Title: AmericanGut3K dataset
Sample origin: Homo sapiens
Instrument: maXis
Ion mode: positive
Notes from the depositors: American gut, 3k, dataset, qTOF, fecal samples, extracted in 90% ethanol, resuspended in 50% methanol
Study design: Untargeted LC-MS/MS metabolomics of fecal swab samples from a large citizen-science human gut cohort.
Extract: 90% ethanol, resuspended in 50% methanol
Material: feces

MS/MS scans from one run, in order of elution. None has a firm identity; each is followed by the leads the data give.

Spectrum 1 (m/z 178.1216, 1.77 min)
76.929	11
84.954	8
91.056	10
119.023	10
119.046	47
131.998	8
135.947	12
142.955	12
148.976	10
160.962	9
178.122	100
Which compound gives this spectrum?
Composition C11H16NO+; not identified further. This scan alone may not settle the call.

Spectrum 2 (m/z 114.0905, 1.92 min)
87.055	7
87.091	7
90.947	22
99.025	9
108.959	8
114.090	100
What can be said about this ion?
Composition C6H12NO+; not identified further. This scan alone may not settle the call.

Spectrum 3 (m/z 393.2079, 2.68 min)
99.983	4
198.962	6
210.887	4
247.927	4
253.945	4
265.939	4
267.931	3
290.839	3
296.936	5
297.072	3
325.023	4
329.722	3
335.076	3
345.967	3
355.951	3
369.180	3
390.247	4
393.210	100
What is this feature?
Ion formula probably C16H34NaO9+. This ion alone may not settle the call.

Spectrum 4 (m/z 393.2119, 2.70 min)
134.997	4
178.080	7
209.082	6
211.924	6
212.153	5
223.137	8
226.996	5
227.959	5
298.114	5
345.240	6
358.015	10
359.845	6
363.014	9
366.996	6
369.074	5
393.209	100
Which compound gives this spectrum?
Ion formula probably C16H34NaO9+. This ion alone may not settle the call.

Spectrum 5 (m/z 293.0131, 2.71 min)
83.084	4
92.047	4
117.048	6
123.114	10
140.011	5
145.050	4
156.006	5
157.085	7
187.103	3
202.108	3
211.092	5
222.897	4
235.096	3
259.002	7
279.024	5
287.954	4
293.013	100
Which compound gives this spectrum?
Ion formula probably C9H10N4NaO2S2+. This ion alone may not settle the call.

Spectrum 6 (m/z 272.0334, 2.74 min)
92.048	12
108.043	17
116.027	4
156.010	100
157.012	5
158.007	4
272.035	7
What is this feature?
Formula candidates: C9H10N3O5S+ 0.59. The first would be C9H9N3O5S as [M+H]+. Under C9H10N3O5S+: fragments: 156.010 C6H6NO2S+, 116.027 C3H6N3S+. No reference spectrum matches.

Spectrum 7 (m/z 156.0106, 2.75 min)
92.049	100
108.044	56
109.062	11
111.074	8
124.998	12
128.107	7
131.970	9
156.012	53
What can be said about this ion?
[M+H-H2O]+ of C6H7NO3S, probably Sulfanilic acid, Nc1ccc(S(=O)(=O)O)cc1. This scan alone may not settle the call.
Chance of each structure for C6H7NO3S [M+H-H2O]+: Sulfanilic acid, Nc1ccc(S(=O)(=O)O)cc1 76%; other 24%
Assigned peaks: m/z 92.049 C6H6N+ (piece *c1ccc(N)cc1); m/z 108.044 C6H6NO+; m/z 156.012 C6H6NO2S+ precursor

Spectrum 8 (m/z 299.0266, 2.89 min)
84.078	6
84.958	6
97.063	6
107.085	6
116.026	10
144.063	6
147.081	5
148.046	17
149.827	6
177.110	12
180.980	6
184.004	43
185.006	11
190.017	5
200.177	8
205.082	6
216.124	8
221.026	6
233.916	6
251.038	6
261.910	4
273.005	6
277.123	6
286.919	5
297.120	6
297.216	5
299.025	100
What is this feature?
Ion formula probably C10H11N4O3S2+. This scan alone may not settle the call.
